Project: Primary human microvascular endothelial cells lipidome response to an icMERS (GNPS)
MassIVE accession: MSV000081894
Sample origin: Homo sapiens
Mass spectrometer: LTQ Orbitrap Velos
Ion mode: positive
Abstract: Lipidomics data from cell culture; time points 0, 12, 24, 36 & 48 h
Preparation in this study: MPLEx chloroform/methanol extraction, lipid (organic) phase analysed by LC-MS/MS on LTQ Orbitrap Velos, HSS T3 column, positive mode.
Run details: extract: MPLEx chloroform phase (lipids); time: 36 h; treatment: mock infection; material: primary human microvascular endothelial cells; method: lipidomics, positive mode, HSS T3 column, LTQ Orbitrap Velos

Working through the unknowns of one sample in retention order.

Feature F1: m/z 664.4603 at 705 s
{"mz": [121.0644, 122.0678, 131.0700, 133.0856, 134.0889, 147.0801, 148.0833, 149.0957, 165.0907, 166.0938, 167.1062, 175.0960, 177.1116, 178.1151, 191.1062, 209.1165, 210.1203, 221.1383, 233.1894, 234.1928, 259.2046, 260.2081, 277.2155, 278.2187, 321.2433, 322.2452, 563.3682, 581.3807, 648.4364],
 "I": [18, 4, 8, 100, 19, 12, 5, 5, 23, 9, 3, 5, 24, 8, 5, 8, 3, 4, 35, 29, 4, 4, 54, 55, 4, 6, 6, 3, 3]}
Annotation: [M+NH4]+ of C34H62O11; a weak lead is Oxtoxynol-10, CC(C)(C)CC(C)(C)c1ccc(OCCOCCOCCOCCOCCOCCOCCOCCOCCOCCO)cc1 or something close to it. (p = 0.51).
Ranked candidates for C34H62O11 [M+NH4]+: Oxtoxynol-10, CC(C)(C)CC(C)(C)c1ccc(OCCOCCOCCOCCOCCOCCOCCOCCOCCOCCO)cc1: 36% | CCCCCCCCc1ccc(OCCOCCOCCOCCOCCOCCOCCOCCOCCOCCO)cc1: 8% | CCCCCC(C)(C)c1ccc(OCCOCCOCCOCCOCCOCCOCCOCCOCCOCCO)cc1: 5% | not listed: 51%
Assigned peaks: 121.0644: C8H9O+ | 131.0700: C6H11O3+ | 133.0856: C6H13O3+ | 147.0801: C10H11O+ | 149.0957: C10H13O+ | 165.0907: C10H13O2+ | 175.0960: C8H15O4+ | 177.1116: C8H17O4+ | 191.1062: C12H15O2+ | 209.1165: C12H17O3+ | 233.1894: C16H25O+ | 259.2046: C18H27O+ | 277.2155: C18H29O2+

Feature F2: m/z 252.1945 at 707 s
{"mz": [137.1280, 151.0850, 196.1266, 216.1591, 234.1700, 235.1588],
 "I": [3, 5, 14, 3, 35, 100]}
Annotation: Best ion formula, uncertain: C15H26NO2+.

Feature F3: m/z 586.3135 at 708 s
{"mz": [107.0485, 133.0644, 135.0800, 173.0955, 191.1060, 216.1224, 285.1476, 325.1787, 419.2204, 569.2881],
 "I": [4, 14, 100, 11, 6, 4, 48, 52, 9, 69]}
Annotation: [M+NH4]+ of C36H40O6; a weak lead is CC(C)(c1ccc(O)cc1)c1ccc(OCC(O)COc2ccc(C(C)(C)c3ccc(OCC4CO4)cc3)cc2)cc1 or something close to it. (p = 0.50).
Ranked candidates for C36H40O6 [M+NH4]+: CC(C)(c1ccc(O)cc1)c1ccc(OCC(O)COc2ccc(C(C)(C)c3ccc(OCC4CO4)cc3)cc2)cc1: 39% | CC1(C)c2ccc(cc2)OCC(O)COc2ccc(cc2)C(C)(C)c2ccc(cc2)OCC(O)COc2ccc1cc2: 32% | not listed: 29%
Assigned peaks: 107.0485: C7H7O+ | 133.0644: C9H9O+ | 135.0800: C9H11O+ | 173.0955: C12H13O+ | 191.1060: C12H15O2+ | 216.1224: C10H18NO4+ | 285.1476: C18H21O3+ | 325.1787: C21H25O3+ | 419.2204: C27H31O4+ | 569.2881: C36H41O6+ (NH3 lost)

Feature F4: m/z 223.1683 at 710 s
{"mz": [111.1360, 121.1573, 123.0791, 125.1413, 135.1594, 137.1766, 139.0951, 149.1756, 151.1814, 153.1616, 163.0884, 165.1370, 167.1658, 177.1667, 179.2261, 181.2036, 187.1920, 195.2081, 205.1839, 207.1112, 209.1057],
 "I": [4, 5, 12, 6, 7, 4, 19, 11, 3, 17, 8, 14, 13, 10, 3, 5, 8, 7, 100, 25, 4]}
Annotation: Composition C14H23O2+; not identified further. A better scan would help confirm this.

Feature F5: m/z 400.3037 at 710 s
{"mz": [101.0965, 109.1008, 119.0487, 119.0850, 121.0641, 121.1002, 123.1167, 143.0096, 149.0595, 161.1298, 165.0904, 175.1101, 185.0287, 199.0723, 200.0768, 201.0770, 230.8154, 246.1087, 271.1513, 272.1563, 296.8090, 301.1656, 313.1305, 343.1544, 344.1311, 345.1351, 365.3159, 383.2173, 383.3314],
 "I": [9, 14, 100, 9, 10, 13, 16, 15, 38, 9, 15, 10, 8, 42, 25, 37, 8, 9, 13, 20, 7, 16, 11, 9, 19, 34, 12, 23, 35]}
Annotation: Composition C22H42NO5+; not identified further. A better scan would help confirm this.

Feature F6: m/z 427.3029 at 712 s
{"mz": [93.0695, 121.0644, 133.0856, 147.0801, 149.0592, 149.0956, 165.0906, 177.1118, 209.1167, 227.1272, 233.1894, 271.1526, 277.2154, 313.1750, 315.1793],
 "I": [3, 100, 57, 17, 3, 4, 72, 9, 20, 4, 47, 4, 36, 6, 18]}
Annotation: Tentatively CC(C)(C)CC(C)(C)c1ccc(OCCOCCOCCOCCOCCO)cc1 (C24H42O6, [M+H]+). (p = 0.69).
Ranked candidates for C24H42O6 [M+H]+: CC(C)(C)CC(C)(C)c1ccc(OCCOCCOCCOCCOCCO)cc1: 69% | CCCCCC(C)(C)c1ccc(OCCOCCOCCOCCOCCO)cc1: 4% | not listed: 27%
Assigned peaks: 121.0644: C8H9O+ | 147.0801: C10H11O+ | 149.0956: C10H13O+ | 165.0906: C10H13O2+ | 209.1167: C12H17O3+ | 227.1272: C12H19O4+ | 233.1894: C16H25O+ | 271.1526: C14H23O5+ | 277.2154: C18H29O2+ | 315.1793: C16H27O6+

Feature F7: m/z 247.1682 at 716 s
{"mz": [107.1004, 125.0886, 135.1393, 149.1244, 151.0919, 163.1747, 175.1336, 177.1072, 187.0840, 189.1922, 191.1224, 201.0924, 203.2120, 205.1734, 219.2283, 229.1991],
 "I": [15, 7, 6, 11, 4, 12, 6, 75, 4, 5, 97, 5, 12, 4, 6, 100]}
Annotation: Composition C16H23O2+; not identified further. A better scan would help confirm this. Some main peaks are unassigned, so the spectrum may be mixed.

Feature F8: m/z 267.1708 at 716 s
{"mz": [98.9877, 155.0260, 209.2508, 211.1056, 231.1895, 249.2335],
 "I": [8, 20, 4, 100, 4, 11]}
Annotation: Composition C12H28O4P+; not identified further. A better scan would help confirm this. Some main peaks are unassigned, so the spectrum may be mixed.

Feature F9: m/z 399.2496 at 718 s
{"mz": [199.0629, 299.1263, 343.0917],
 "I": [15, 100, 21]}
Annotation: Composition C18H40O7P+; not identified further. A better scan would help confirm this.

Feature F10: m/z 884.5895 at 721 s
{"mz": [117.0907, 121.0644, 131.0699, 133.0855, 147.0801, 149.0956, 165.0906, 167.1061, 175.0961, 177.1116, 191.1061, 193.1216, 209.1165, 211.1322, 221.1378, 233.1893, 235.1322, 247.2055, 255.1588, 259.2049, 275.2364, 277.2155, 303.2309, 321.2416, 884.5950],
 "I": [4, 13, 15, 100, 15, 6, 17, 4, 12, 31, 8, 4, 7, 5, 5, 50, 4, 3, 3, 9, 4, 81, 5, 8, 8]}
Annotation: Ion C44H86NO16+, likely [M+NH4]+ of C44H82O16; structure open. (p = 0.72).
Ranked candidates for C44H82O16 [M+NH4]+: CC(C)(C)CC(C)(C)c1ccc(OCCOCCOCCOCCOCCOCCOCCOCCOCCOCCOCCOCCOCCOCCOCCO)cc1: 36% | CCCCCCCCc1ccc(OCCOCCOCCOCCOCCOCCOCCOCCOCCOCCOCCOCCOCCOCCOCCO)cc1: 12% | not listed: 52%
Assigned peaks: 117.0907: C6H13O2+ | 121.0644: C8H9O+ | 131.0699: C6H11O3+ | 133.0855: C6H13O3+ | 147.0801: C10H11O+ | 149.0956: C10H13O+ | 165.0906: C10H13O2+ | 175.0961: C8H15O4+ | 177.1116: C8H17O4+ | 191.1061: C12H15O2+ | 209.1165: C12H17O3+ | 211.1322: C12H19O3+ | 221.1378: C10H21O5+ | 233.1893: C16H25O+ | 259.2049: C18H27O+ | 275.2364: C19H31O+ | 277.2155: C18H29O2+ | 303.2309: C20H31O2+ | 321.2416: C20H33O3+ | 884.5950: precursor

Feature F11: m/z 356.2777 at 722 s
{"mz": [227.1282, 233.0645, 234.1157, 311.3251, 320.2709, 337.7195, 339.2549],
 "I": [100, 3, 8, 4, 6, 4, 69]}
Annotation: Best ion formula, uncertain: C20H38NO4+. A better scan would help confirm this.

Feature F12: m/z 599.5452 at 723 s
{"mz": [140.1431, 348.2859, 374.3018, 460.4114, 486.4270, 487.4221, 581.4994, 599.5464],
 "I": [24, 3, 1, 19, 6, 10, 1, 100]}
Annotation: Ion C35H67N8+, likely [M+H]+ of C35H66N8; structure open. (p = 0.88).
Ranked candidates for C35H66N8 [M+H]+: CC(C)(C)CC(C)(C)Nc1nc2nc(n1)N(C1CC(C)(C)NC(C)(C)C1)CCCCCCN2C1CC(C)(C)NC(C)(C)C1: 25% | Cc1nc(NC2CCCCC2)nc(N(CCCCCCN(C)C2CC(C)(C)NC(C)(C)C2)C2CC(C)(C)NC(C)(C)C2)n1: 6% | not listed: 69%
Assigned peaks: 140.1431: C9H18N+ | 348.2859: C18H34N7+ | 374.3018: C20H36N7+ | 460.4114: C26H50N7+ | 486.4270: C28H52N7+ | 487.4221: C27H51N8+ | 599.5464: precursor

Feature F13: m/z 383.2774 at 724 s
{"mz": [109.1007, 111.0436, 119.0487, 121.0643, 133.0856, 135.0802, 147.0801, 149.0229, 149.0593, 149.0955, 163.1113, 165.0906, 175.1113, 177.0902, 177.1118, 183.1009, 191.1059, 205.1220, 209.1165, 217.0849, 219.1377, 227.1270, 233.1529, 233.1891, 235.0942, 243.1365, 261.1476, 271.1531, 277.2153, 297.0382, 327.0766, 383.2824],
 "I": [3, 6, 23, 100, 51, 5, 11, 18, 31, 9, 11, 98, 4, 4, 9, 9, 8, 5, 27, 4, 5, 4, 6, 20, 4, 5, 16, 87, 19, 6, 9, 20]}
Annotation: [M+H]+ of C22H38O5, probably Triton X-45(n=4), CC(C)(C)CC(C)(C)c1ccc(OCCOCCOCCOCCO)cc1. (p = 0.75).
Ranked candidates for C22H38O5 [M+H]+: Triton X-45(n=4), CC(C)(C)CC(C)(C)c1ccc(OCCOCCOCCOCCO)cc1: 75% | not listed: 25%
Assigned peaks: 111.0436: C6H7O2+ | 119.0487: C8H7O+ | 121.0643: C8H9O+ | 135.0802: C9H11O+ | 147.0801: C10H11O+ | 149.0229: C8H5O3+ | 149.0593: C9H9O2+ | 149.0955: C10H13O+ | 163.1113: C11H15O+ | 165.0906: C10H13O2+ | 183.1009: C10H15O3+ | 191.1059: C12H15O2+ | 205.1220: C13H17O2+ | 209.1165: C12H17O3+ | 227.1270: C12H19O4+ | 233.1891: C16H25O+ (*CCOc1ccc(C(C)(C)CC(C)(C)C)cc1) | 271.1531: C14H23O5+ (*c1ccc(OCCOCCOCCOCCO)cc1) | 277.2153: C18H29O2+ (*CCOCCOc1ccc(C(C)(C)CC(C)(C)C)cc1)

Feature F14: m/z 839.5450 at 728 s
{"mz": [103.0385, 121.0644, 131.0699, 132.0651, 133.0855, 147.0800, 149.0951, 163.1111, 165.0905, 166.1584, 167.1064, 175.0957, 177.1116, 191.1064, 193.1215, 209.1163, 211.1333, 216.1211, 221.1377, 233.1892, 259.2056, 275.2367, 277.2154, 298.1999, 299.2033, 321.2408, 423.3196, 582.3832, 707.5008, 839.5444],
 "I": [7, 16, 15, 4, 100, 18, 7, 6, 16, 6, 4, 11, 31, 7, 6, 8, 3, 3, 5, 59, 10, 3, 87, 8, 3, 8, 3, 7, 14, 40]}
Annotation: Fragments with one fitting formula: 166.1584 C11H20N+, 163.1111 C11H15O+, 133.0855 C6H13O3+, 131.0699 C6H11O3+, 121.0644 C8H9O+, 103.0385 C4H7O3+. Commonly read as 133.0855 (polyethylene glycol unit), though other structures fit.

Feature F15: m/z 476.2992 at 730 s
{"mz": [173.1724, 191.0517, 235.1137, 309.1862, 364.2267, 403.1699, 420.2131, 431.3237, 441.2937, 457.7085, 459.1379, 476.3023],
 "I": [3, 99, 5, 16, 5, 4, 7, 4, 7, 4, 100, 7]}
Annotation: Best ion formula, uncertain: C27H42NO6+. A better scan would help confirm this. Some main peaks are unassigned, so the spectrum may be mixed.
